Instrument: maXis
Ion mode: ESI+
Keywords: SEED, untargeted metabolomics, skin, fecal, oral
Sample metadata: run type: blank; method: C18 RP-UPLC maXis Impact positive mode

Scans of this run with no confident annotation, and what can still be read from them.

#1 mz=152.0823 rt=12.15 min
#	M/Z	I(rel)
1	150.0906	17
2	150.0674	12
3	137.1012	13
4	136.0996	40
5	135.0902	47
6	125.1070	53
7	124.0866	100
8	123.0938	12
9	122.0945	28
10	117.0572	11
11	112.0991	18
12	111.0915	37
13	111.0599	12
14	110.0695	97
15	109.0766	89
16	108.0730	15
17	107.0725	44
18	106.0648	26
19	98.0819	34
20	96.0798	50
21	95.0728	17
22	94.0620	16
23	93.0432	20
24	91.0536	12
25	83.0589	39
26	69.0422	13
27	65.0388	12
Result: Fragments: 124.0866 C6H10N3+, 109.0766 C6H9N2+. Likely formula C7H9N3O ([M+H]+, ion C7H10N3O+).

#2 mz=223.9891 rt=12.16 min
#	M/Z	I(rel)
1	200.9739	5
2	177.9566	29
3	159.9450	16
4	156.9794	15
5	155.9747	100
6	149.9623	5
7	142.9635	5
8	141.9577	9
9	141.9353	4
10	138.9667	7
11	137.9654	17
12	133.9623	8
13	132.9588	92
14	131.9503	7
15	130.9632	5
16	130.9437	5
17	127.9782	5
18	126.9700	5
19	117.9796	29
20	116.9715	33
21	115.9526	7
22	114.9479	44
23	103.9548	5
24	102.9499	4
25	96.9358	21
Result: Reads as inorganic or metal-containing ion.

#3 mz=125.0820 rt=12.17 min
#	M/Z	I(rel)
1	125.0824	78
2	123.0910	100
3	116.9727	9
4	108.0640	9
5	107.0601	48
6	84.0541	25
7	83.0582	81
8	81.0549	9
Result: Ion formula probably C5H9N4+. May be an in-source fragment.

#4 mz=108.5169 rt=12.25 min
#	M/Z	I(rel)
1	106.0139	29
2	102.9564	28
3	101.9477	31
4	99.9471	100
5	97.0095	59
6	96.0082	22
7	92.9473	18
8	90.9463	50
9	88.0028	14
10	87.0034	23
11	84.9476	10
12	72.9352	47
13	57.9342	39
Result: Reads as inorganic or metal-containing ion. A better scan would help confirm this.

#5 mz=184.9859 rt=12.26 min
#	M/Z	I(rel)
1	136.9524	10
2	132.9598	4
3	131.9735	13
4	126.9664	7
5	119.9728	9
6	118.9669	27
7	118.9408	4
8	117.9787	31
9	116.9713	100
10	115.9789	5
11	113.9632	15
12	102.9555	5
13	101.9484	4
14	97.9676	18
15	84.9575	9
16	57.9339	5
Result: Reads as inorganic or metal-containing ion.

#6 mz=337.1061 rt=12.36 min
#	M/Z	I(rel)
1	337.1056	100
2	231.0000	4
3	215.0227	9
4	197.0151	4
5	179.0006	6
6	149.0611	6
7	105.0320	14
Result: Likely Diethylene glycol dibenzoate, O=C(OCCOCCOC(=O)c1ccccc1)c1ccccc1 (C18H18O5, [M+Na]+).

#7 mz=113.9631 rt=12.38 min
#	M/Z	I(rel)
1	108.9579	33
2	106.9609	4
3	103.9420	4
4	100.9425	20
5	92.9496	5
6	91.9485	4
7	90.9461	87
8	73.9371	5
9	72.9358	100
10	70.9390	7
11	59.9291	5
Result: Reads as inorganic or metal-containing ion.

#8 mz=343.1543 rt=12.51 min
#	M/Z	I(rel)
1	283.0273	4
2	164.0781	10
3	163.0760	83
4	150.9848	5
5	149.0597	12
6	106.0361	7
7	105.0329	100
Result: Main product ions: 163.0760 C10H11O2+, 149.0597 C9H9O2+, 105.0329 C7H5O+. Tentatively Di(propylene glycol) dibenzoate, CC(COCC(C)OC(=O)c1ccccc1)OC(=O)c1ccccc1 (C20H22O5, [M+H]+).
Structure candidates for C20H22O5 [M+H]+, most likely first: Di(propylene glycol) dibenzoate, CC(COCC(C)OC(=O)c1ccccc1)OC(=O)c1ccccc1 (0.60); 2-(2-benzoyloxypropoxy)propyl benzoate, CC(COC(=O)c1ccccc1)OCC(C)OC(=O)c1ccccc1 (0.11); 3-(3-benzoyloxypropoxy)propyl benzoate, O=C(OCCCOCCCOC(=O)c1ccccc1)c1ccccc1 (0.10); 2-(1-benzoyloxypropan-2-yloxy)propyl benzoate, CC(COC(=O)c1ccccc1)OC(C)COC(=O)c1ccccc1 (0.09); other (0.10)
